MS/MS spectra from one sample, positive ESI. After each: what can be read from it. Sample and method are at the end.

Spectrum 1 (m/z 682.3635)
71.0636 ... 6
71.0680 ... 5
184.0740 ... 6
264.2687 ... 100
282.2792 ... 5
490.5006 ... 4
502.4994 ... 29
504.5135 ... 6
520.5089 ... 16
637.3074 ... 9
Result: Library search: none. Candidate ion formulas, none certain: C31H56NO15+ 0.28. RT 983 s.

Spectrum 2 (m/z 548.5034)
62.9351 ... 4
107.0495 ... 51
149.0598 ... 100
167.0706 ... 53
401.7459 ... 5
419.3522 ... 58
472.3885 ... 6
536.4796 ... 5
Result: [M+NH4]+ of C35H62O3; probably Irganox 1076, CCCCCCCCCCCCCCCCCCOC(=O)CCc1cc(C(C)(C)C)c(O)c(C(C)(C)C)c1 or a near isomer. RT 983 s.
Fragment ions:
  m/z 419.3522 C27H47O3+
  m/z 167.0706 C9H11O3+
  m/z 149.0598 C9H9O2+
  m/z 107.0495 C7H7O+
Chance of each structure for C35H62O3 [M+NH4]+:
  Irganox 1076, CCCCCCCCCCCCCCCCCCOC(=O)CCc1cc(C(C)(C)C)c(O)c(C(C)(C)C)c1, p=71%
  octadecyl 3-(2,3-ditert-butyl-4-hydroxyphenyl)propanoate, CCCCCCCCCCCCCCCCCCOC(=O)CCc1ccc(O)c(C(C)(C)C)c1C(C)(C)C, p=5%
  something else, p=24%

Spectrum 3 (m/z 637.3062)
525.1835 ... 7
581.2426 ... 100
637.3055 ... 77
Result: Ion formula probably C33H51O8P2+. Another ion of the same compound would help confirm this. RT 985 s.
Fragment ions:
  m/z 637.3055 C33H51O8P2+ (precursor)
  m/z 581.2426 C29H43O8P2+

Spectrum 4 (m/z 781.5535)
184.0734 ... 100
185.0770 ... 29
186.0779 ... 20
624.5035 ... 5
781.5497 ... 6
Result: A weak lead: PC 36:5, C44H78NO8P, [M+H]+. The selected precursor is its M+1 isotope peak. RT 986 s.

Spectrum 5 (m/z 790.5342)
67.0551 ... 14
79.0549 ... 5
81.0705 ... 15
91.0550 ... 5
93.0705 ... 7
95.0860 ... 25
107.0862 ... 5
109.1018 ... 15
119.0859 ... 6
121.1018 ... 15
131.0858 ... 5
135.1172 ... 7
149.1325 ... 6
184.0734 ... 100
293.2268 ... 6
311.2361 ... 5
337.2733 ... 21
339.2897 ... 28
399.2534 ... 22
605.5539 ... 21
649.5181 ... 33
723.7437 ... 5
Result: Ion formula probably C45H77NO8P+. A better scan would help confirm this. RT 987 s.
Fragment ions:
  m/z 649.5181 C43H69O4+
  m/z 605.5539 C42H71NO+•
  m/z 399.2534 C25H35O4+
  m/z 339.2897 C21H39O3+
  m/z 337.2733 C21H37O3+
  m/z 311.2361 C22H31O+
  m/z 293.2268 C22H29+
  m/z 149.1325 C11H17+
  m/z 135.1172 C10H15+
  m/z 131.0858 C10H11+
  m/z 121.1018 C9H13+
  m/z 119.0859 C9H11+
  m/z 109.1018 C8H13+
  m/z 107.0862 C8H11+
  m/z 95.0860 C7H11+
  m/z 93.0705 C7H9+
  m/z 91.0550 C7H7+
  m/z 81.0705 C6H9+
  m/z 79.0549 C6H7+
  m/z 67.0551 C5H7+

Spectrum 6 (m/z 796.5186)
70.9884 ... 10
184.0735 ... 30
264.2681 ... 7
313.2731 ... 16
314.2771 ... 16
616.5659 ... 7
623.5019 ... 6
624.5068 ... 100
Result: Ion formula probably C44H76O10P+. The selected precursor is its M+1 isotope peak. RT 989 s.

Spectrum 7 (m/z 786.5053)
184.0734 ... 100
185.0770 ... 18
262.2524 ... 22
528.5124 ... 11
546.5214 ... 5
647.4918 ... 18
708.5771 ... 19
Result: Ion formula probably C45H73NO8P+. A better scan would help confirm this. RT 991 s.
Fragment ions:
  m/z 647.4918 C42H65NO4+•
  m/z 528.5124 C36H66NO+
  m/z 262.2524 C18H32N+

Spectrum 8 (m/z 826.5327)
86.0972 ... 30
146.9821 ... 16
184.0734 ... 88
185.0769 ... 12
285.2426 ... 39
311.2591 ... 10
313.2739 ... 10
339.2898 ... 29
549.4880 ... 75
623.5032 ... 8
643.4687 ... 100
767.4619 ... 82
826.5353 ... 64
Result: Likely the lipid PC 38:7 (C46H78NO8P, [M+Na]+). RT 992 s.
Fragment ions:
  m/z 826.5353 C46H78NNaO8P+ (precursor)
  m/z 767.4619 C43H69NaO8P+
  m/z 549.4880 C35H65O4+
  m/z 339.2898 C21H39O3+
  m/z 313.2739 C19H37O3+
  m/z 311.2591 C19H35O3+
  m/z 285.2426 C17H33O3+
  m/z 146.9821 C2H5NaO4P+
  m/z 86.0972 C5H12N+

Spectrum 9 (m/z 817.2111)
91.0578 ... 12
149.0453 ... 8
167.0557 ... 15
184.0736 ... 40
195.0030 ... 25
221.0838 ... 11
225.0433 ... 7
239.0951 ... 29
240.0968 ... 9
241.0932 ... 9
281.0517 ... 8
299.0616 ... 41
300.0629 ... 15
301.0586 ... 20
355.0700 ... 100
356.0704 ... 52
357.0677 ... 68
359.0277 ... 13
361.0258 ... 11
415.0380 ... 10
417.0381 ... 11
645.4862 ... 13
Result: Likely siloxane background ion. RT 993 s.

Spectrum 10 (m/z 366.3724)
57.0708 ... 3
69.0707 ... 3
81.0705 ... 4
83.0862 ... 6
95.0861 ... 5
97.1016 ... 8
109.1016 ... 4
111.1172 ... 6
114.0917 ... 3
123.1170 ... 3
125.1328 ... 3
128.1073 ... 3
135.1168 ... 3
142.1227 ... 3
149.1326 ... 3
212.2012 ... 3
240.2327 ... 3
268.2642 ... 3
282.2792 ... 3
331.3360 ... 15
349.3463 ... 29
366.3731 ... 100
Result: A weak lead: FA 24:1 amide, C24H47NO, [M+H]+. RT 993 s.
Fragment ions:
  m/z 366.3731 C24H48NO+ (precursor)
  m/z 349.3463 C24H45O+
  m/z 331.3360 C24H43+
  m/z 282.2792 C18H36NO+
  m/z 268.2642 C17H34NO+
  m/z 240.2327 C15H30NO+
  m/z 212.2012 C13H26NO+
  m/z 149.1326 C11H17+
  m/z 142.1227 C8H16NO+
  m/z 135.1168 C10H15+
  m/z 128.1073 C7H14NO+
  m/z 125.1328 C9H17+
  m/z 123.1170 C9H15+
  m/z 114.0917 C6H12NO+
  m/z 111.1172 C8H15+
  m/z 109.1016 C8H13+
  m/z 97.1016 C7H13+
  m/z 95.0861 C7H11+
  m/z 83.0862 C6H11+
  m/z 81.0705 C6H9+
  m/z 69.0707 C5H9+
  m/z 57.0708 C4H9+

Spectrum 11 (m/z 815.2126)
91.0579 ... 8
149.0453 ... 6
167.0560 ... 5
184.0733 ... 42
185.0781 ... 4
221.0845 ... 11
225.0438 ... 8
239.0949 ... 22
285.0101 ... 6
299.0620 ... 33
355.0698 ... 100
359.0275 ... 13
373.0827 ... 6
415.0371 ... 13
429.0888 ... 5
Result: Likely siloxane background ion. RT 994 s.

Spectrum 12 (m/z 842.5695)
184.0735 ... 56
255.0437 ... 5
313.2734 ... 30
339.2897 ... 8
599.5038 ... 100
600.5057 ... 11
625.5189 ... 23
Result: Ion formula probably C49H81NO8P+. RT 1002 s.
Fragment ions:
  m/z 599.5038 C39H67O4+
  m/z 339.2897 C21H39O3+
  m/z 313.2734 C19H37O3+

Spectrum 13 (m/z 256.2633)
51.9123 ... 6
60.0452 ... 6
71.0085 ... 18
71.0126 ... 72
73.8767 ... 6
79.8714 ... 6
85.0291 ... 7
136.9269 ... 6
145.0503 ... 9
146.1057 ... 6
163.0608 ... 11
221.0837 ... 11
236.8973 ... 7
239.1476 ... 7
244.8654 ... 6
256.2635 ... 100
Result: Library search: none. No confident formula. RT 1002 s.

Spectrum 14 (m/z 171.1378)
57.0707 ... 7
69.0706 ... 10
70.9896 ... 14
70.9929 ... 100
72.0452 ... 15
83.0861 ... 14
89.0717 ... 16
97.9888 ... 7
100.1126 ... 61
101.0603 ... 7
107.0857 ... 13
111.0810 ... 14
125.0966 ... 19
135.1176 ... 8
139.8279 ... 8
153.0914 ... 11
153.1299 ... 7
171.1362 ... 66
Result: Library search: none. No confident formula. Precursor loses C2H6O to 125.0966. By mass alone: 125.0966 C8H13O+, 111.0810 C7H11O+, 101.0603 C5H9O2+, 100.1126 C6H14N+, 83.0861 C6H11+, 69.0706 C5H9+. RT 1008 s.

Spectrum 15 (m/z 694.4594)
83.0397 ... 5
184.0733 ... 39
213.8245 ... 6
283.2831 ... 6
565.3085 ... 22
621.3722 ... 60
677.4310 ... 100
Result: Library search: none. Candidate ion formulas, none certain: C42H65NO5P+ 0.17. Precursor loses NH3 to 677.4310. RT 1009 s.

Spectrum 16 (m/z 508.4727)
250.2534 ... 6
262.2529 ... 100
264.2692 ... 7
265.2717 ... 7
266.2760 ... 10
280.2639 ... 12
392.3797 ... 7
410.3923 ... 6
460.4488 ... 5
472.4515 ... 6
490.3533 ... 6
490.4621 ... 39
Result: A weak lead: Cer 32:2;O2, C32H61NO3, [M+H]+. RT 1012 s.
Fragment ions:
  m/z 490.4621 C32H60NO2+
  m/z 472.4515 C32H58NO+
  m/z 280.2639 C18H34NO+
  m/z 264.2692 C18H34N+
  m/z 262.2529 C18H32N+
  m/z 250.2534 C17H32N+

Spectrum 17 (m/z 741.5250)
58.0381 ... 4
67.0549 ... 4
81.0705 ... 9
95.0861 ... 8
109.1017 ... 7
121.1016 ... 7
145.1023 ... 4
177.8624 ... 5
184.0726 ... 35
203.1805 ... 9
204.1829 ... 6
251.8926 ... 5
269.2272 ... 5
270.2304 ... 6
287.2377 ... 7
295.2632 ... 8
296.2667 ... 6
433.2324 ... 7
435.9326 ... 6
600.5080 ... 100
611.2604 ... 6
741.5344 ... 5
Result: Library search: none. No confident formula. Precursor loses C2H8NO4P to 600.5080. By mass alone: 121.1016 C9H13+, 109.1017 C8H13+, 95.0861 C7H11+, 81.0705 C6H9+. RT 1016 s.

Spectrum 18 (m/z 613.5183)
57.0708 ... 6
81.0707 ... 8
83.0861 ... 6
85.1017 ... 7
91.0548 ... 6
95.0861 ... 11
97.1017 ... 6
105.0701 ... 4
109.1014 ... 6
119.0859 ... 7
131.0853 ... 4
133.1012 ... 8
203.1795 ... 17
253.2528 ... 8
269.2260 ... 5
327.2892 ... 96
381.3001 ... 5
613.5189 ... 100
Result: Ion formula probably C40H69O4+. RT 1017 s.
Fragment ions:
  m/z 613.5189 C40H69O4+ (precursor)
  m/z 381.3001 C23H41O4+
  m/z 327.2892 C20H39O3+
  m/z 269.2260 C20H29+
  m/z 253.2528 C17H33O+
  m/z 203.1795 C15H23+
  m/z 133.1012 C10H13+
  m/z 131.0853 C10H11+
  m/z 119.0859 C9H11+
  m/z 109.1014 C8H13+
  m/z 105.0701 C8H9+
  m/z 97.1017 C7H13+
  m/z 95.0861 C7H11+
  m/z 91.0548 C7H7+
  m/z 85.1017 C6H13+
  m/z 83.0861 C6H11+
  m/z 81.0707 C6H9+
  m/z 57.0708 C4H9+

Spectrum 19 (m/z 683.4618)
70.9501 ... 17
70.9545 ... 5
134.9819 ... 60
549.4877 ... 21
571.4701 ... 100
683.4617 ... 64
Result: C36H69NaO8P+; most likely C36H69O8P as [M+Na]+. No structure assigned. RT 1018 s.
Fragment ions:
  m/z 683.4617 C36H69NaO8P+ (precursor)
  m/z 571.4701 C35H64NaO4+
  m/z 134.9819 CH5NaO4P+
Chance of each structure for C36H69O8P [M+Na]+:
  CCCCCCCCC=CCCCCCCCC(=O)OC(COC(=O)CCCCCCCCCCCCC)COP(=O)(O)OC, p=12%
  CCCCCCC=CCCCCCCCC(=O)OC(COC(=O)CCCCCCCCCCCCCCC)COP(=O)(O)OC, p=9%
  CCCCCCCCC=CCCCCCCCCCC(=O)OC(COC(=O)CCCCCCCCCCC)COP(=O)(O)OC, p=8%
  CCCCCCCCCC=CCCCCCCCC(=O)OC(COC(=O)CCCCCCCCCCCC)COP(=O)(O)OC, p=7%
  something else, p=64%

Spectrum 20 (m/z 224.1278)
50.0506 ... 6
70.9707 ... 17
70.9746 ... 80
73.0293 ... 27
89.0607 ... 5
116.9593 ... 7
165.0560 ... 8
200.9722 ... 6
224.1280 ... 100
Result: Composition C12H18NO3+; not identified further. A better scan would help confirm this. RT 1018 s.

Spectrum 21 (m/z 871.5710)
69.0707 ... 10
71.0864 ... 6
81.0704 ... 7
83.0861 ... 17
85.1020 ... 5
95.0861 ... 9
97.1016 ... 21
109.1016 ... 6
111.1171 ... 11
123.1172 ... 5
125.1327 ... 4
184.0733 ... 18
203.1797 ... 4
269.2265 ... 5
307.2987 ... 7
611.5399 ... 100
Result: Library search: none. No confident formula. By mass alone: 123.1172 C9H15+, 111.1171 C8H15+, 109.1016 C8H13+, 97.1016 C7H13+, 95.0861 C7H11+, 83.0861 C6H11+, 81.0704 C6H9+. RT 1021 s.

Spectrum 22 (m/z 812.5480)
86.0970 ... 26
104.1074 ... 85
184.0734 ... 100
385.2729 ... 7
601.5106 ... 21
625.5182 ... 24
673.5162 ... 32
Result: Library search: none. No confident formula. By mass alone: 104.1074 C5H14NO+, 86.0970 C5H12N+. RT 1022 s.

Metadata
Organism: Mus musculus
Instrument: Q Exactive
Material: whole brain
Extract: chloroform lipid extract, 3x diluted
Genotype: wild type
Project: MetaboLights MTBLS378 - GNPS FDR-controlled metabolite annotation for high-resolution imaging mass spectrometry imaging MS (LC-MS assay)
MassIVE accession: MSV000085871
